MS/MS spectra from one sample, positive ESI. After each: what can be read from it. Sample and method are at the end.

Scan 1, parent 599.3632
229.143/1000 "C12H21O4+", 89.059/317 "C4H9O2+", 133.086/300, 501.337/183, 273.170/167, 349.182/167,
177.113/110, 193.122/104 "C12H17O2+", 305.155/94, 343.979/84, 255.158/81 "C14H23O4+", 184.074/75,
361.969/73, 373.785/71, 209.154/69 "C13H21O2+", 109.934/67, 121.040/67, 200.917/67,
236.240/63, 74.929/63, 142.958/62, 164.925/61
-> Best ion formula, uncertain: C28H55O13+. A better scan would help confirm this. RT 391 s.
Possible structures for C28H58O15 [M+H-2H2O]+ (probability): HO-PEG14-OH, OCCOCCOCCOCCOCCOCCOCCOCCOCCOCCOCCOCCOCCOCCO, p=0.26 | other, p=0.74

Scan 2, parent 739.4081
739.406/1000 "C33H64NaO16+ precursor", 349.182/7 "C14H30NaO8+", 437.233/6 "C18H38NaO10+", 393.208/5 "C16H34NaO9+"
-> Best ion formula, uncertain: C33H64NaO16+. RT 375 s.
Possible structures for C33H64O16 [M+Na]+ (probability): C#CCOCCOCCOCCOCCOCCOCCOCCOCCOCCOCCOCCOCCOCCOCCOCCO, p=0.20 | CCCCCCC(=O)OCCOCCOCCOCCOCCOCCOCCOCCOCCOCCOCCOCCOCC(=O)O, p=0.06 | CC=C(C)C(=O)OCCOCCOCCOCCOCCOCCOCCOCCOCCOCCOCCOCCOCCOCCO, p=0.04 | CCCCCC(=O)OCCOCCOCCOCCOCCOCCOCCOCCOCCOCCOCCOCCOCCC(=O)O, p=0.04 | other, p=0.66

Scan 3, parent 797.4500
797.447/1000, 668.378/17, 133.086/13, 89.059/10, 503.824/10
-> Best ion formula, uncertain: C36H70NaO17+. Another ion of the same compound would help confirm this. RT 404 s.

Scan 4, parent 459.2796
89.059/1000 "C4H9O2+ from *CCOCCO", 133.085/845, 177.111/138 "C8H17O4+ from *CCOCCOCCOCCO", 107.070/82 "C4H11O3+ from *OCCOCCO", 87.044/73 "C4H7O2+", 130.086/43,
134.089/42
-> Likely decaethylene glycol, OCCOCCOCCOCCOCCOCCOCCOCCOCCOCCO (C20H42O11, [M+H]+). RT 381 s.
Possible structures for C20H42O11 [M+H]+ (probability): decaethylene glycol, OCCOCCOCCOCCOCCOCCOCCOCCOCCOCCO, p=0.71 | other, p=0.29

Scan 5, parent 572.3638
229.143/1000 "C12H21O4+", 273.169/156 "C14H25O5+", 317.194/128, 133.085/89, 89.059/82 "C4H9O2+", 361.221/42
-> Tentatively O=C(CCCCCCCCC(=O)OCCOCCOCCOCCO)OCCOCCOCCOCCO (C26H50O12, [M+NH4]+). RT 387 s.
Possible structures for C26H50O12 [M+NH4]+ (probability): O=C(CCCCCCCCC(=O)OCCOCCOCCOCCO)OCCOCCOCCOCCO, p=0.67 | other, p=0.33

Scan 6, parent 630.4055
243.158/1000 "C13H23O4+", 89.059/177 "C4H9O2+", 133.085/175, 287.184/168 "C15H27O5+", 331.210/119 "C17H31O6+", 259.153/108 "C13H23O5+",
199.132/72 "C11H19O3+", 155.106/49 "C9H15O2+"
-> C29H60NO13+; most likely C29H56O13 as [M+NH4]+. No structure assigned. RT 422 s.
Possible structures for C29H56O13 [M+NH4]+ (probability): O=C(O)CCCCCCCCCC(=O)OCCOCCOCCOCCOCCOCCOCCOCCOCCO (in silico), p=0.09 | O=C(CCCCCCCCCC(=O)OCCOCCOCCOCCOCCO)OCCOCCOCCOCCO (in silico), p=0.03 | other, p=0.88

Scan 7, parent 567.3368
215.127/1000 "C11H19O4+", 259.153/454 "C13H23O5+", 303.179/255 "C15H27O6+", 89.059/212 "C4H9O2+", 197.116/147 "C11H17O3+", 241.142/147 "C13H21O4+",
285.169/125 "C15H25O5+", 133.086/121, 125.096/71 "C8H13O+", 347.205/52 "C17H31O7+", 189.111/41 "C9H17O4+", 97.101/40 "C7H13+"
-> C27H51O12+; most likely C27H50O12 as [M+H]+. No structure assigned. RT 361 s.

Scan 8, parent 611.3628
215.127/1000 "C11H19O4+", 259.152/487 "C13H23O5+", 303.179/245 "C15H27O6+", 89.059/238 "C4H9O2+", 197.117/170 "C11H17O3+", 241.143/161 "C13H21O4+",
133.085/136, 143.118/95, 125.096/64 "C8H13O+", 349.180/54, 189.112/52 "C9H17O4+", 285.169/49 "C15H25O5+",
161.096/44 "C11H13O+"
-> Best ion formula, uncertain: C29H55O13+. RT 366 s.

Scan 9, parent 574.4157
131.070/1000 "C6H11O3+", 133.085/569, 115.075/522 "C6H11O2+", 75.043/238 "C3H7O2+", 59.049/220 "C3H7O+", 117.054/214 "C5H9O3+",
191.128/214 "C9H19O4+", 173.117/195 "C9H17O3+", 117.091/193 "C6H13O2+", 145.086/128 "C7H13O3+", 89.060/126 "C4H9O2+", 99.080/125 "C6H11O+",
113.060/114 "C6H9O2+", 249.171/106 "C15H23NO2+•", 97.065/93 "C6H9O+", 73.029/86 "C3H5O2+", 57.034/80 "C3H5O+", 165.986/62,
125.096/60 "C8H13O+", 175.097/59, 271.130/57, 128.069/55
-> C27H60NO11+; most likely C27H56O11 as [M+NH4]+. No structure assigned. RT 392 s.

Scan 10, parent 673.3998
215.127/1000 "C11H19O4+", 215.163/491 "C12H23O3+", 133.085/210, 89.059/198 "C4H9O2+", 197.154/184 "C12H21O2+", 156.101/105,
545.288/94, 135.116/60 "C10H15+", 153.127/56 "C10H17O+", 349.180/52, 183.101/52 "C10H15O3+", 393.208/49
-> Best ion formula, uncertain: C31H61O15+. Another ion of the same compound would help confirm this. RT 407 s.

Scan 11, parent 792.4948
229.143/1000 "C12H21O4+", 273.169/216 "C14H25O5+", 133.085/150, 89.059/140 "C4H9O2+", 317.195/127 "C16H29O6+", 255.159/65 "C14H23O4+"
-> C36H74NO17+; most likely C36H70O17 as [M+NH4]+. No structure assigned. RT 404 s.

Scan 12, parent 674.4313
199.132/1000 "C11H19O3+", 215.127/235 "C11H19O4+", 89.059/145 "C4H9O2+", 133.085/129, 215.163/82 "C12H23O3+"
-> C31H64NO14+; most likely C31H60O14 as [M+NH4]+. No structure assigned. RT 403 s.

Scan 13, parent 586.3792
133.085/1000, 215.126/907 "C11H19O4+", 89.059/754 "C4H9O2+", 259.153/707 "C13H23O5+", 260.156/396, 199.096/378 "C10H15O4+",
303.179/264 "C15H27O6+", 155.106/254 "C9H15O2+", 177.111/237 "C8H17O4+", 243.122/216 "C12H19O5+", 211.095/204 "C11H15O4+", 199.133/153,
213.149/147, 107.070/134 "C4H11O3+", 241.144/133, 87.044/130 "C4H7O2+", 184.073/127, 214.152/119,
171.101/111 "C9H15O3+", 139.075/107 "C8H11O2+", 286.173/106, 285.171/102 "C18H23NO2+•"
-> Best ion formula, uncertain: C27H56NO12+. RT 358 s.

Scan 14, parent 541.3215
215.127/1000 "C11H19O4+", 89.059/381 "C4H9O2+", 133.085/332, 259.153/201 "C13H23O5+", 303.179/192 "C15H27O6+", 286.172/178,
285.169/140 "C15H25O5+", 158.117/116, 177.112/95 "C8H17O4+", 241.143/75 "C13H21O4+", 192.138/70, 134.089/66,
233.165/63, 120.081/62, 135.116/60 "C10H15+", 127.075/51 "C7H11O2+", 159.119/51, 349.183/49,
149.095/48 "C10H13O+", 197.117/47 "C11H17O3+", 151.075/44 "C9H11O2+", 372.231/44
-> Best ion formula, uncertain: C25H49O12+. RT 358 s.
Possible structures for C25H48O12 [M+H]+ (probability): C#CCOCCOCCOCCOCCOCCOCCOCCOCCOCCOCCOCCO, p=0.18 | C=C(C)C(=O)OC(C)COCCOCCOCCOCCOCCOCCOCCOCCOCCO, p=0.03 | CC(C)=CC(=O)OCCOCCOCCOCCOCCOCCOCCOCCOCCOCCO, p=0.03 | other, p=0.76

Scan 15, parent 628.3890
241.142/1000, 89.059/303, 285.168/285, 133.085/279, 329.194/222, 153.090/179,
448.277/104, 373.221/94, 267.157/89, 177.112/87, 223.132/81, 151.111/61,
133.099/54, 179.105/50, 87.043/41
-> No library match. No formula scored well. Fragments with one fitting formula: 153.090 C9H13O2+, 151.111 C10H15O+, 89.059 C4H9O2+. RT 410 s.

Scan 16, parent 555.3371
229.143/1000 "C12H21O4+", 273.168/146 "C14H25O5+", 89.060/99 "C4H9O2+", 133.086/84, 317.196/68
-> [M+H]+ of C26H50O12; a weak lead is O=C(CCCCCCCCC(=O)OCCOCCOCCOCCO)OCCOCCOCCOCCO or something close to it. RT 387 s.
Possible structures for C26H50O12 [M+H]+ (probability): O=C(CCCCCCCCC(=O)OCCOCCOCCOCCO)OCCOCCOCCOCCO, p=0.41 | O=C(O)CCCCCCCCC(=O)OCCOCCOCCOCCOCCOCCOCCOCCO (in silico), p=0.08 | other, p=0.51

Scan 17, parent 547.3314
89.059/1000 "C4H9O2+ from *CCOCCO", 133.086/704, 461.233/426, 229.875/146, 148.823/132, 520.560/112,
125.079/112, 177.112/109 "C8H17O4+ from *CCOCCOCCOCCO", 407.182/108, 221.011/101, 187.788/96, 80.038/93,
276.858/92, 263.875/87, 188.787/86, 381.163/85, 90.999/84, 453.655/84,
55.921/82
-> Likely dodecaethylene glycol, OCCOCCOCCOCCOCCOCCOCCOCCOCCOCCOCCOCCO (C24H50O13, [M+H]+). RT 369 s.
Possible structures for C24H50O13 [M+H]+ (probability): dodecaethylene glycol, OCCOCCOCCOCCOCCOCCOCCOCCOCCOCCOCCOCCO, p=0.81 | OCCOCCOCCOCCOCCOCCCCOCCOCCOCCOCCOCCOO, p=0.10 | other, p=0.09

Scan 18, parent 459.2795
89.059/1000 "C4H9O2+ from *CCOCCO", 133.085/832, 177.112/131 "C8H17O4+ from *CCOCCOCCOCCO", 387.234/109, 87.043/92 "C4H7O2+", 134.089/75,
107.070/65 "C4H11O3+ from *OCCOCCO", 90.063/62, 305.157/47
-> Likely decaethylene glycol, OCCOCCOCCOCCOCCOCCOCCOCCOCCOCCO (C20H42O11, [M+H]+). Likely class: Organooxygen compounds. RT 405 s.
Possible structures for C20H42O11 [M+H]+ (probability): decaethylene glycol, OCCOCCOCCOCCOCCOCCOCCOCCOCCOCCO, p=0.71 | other, p=0.29

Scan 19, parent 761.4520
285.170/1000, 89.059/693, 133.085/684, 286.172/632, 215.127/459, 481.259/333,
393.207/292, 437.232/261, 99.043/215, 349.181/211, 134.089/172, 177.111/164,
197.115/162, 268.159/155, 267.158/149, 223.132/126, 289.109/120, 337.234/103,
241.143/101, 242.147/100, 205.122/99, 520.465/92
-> Composition C35H69O17+; not identified further. A better scan would help confirm this. RT 379 s.

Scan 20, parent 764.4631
201.111/1000 "C10H17O4+", 133.085/287, 289.164/285 "C14H25O6+", 89.059/271 "C4H9O2+", 245.138/269 "C12H21O5+", 87.043/69 "C4H7O2+",
177.112/64 "C8H17O4+", 227.128/59 "C12H19O4+", 183.100/56 "C10H15O3+", 333.188/54 "C16H29O7+", 271.152/47 "C14H23O5+"
-> C34H70NO17+; most likely C34H66O17 as [M+NH4]+. No structure assigned. RT 353 s.
Possible structures for C34H66O17 [M+NH4]+ (probability): O=C(O)CCCCCCC(=O)OCCOCCOCCOCCOCCOCCOCCOCCOCCOCCOCCOCCOCCO (in silico), p=0.15 | other, p=0.85

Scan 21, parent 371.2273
89.059/1000 "C4H9O2+", 133.085/846, 177.111/143 "C8H17O4+ loss of C8H18O5", 107.070/79 "C4H11O3+", 87.043/43 "C4H7O2+", 130.086/43
-> Tentatively Octaethylene glycol, OCCOCCOCCOCCOCCOCCOCCOCCO (C16H34O9, [M+H]+). Likely class: Organooxygen compounds. RT 384 s.
Possible structures for C16H34O9 [M+H]+ (probability): Octaethylene glycol, OCCOCCOCCOCCOCCOCCOCCOCCO, p=0.57 | other, p=0.43

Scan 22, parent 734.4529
215.127/1000 "C11H19O4+", 259.153/244 "C13H23O5+", 89.059/171 "C4H9O2+", 303.179/169 "C15H27O6+", 133.085/158, 241.142/47 "C13H21O4+",
347.205/44 "C17H31O7+"
-> C33H68NO16+; most likely C33H64O16 as [M+NH4]+. No structure assigned. RT 374 s.

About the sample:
Source given for the study: environmental samples
Mass spectrometer: LTQ Orbitrap Elite
Study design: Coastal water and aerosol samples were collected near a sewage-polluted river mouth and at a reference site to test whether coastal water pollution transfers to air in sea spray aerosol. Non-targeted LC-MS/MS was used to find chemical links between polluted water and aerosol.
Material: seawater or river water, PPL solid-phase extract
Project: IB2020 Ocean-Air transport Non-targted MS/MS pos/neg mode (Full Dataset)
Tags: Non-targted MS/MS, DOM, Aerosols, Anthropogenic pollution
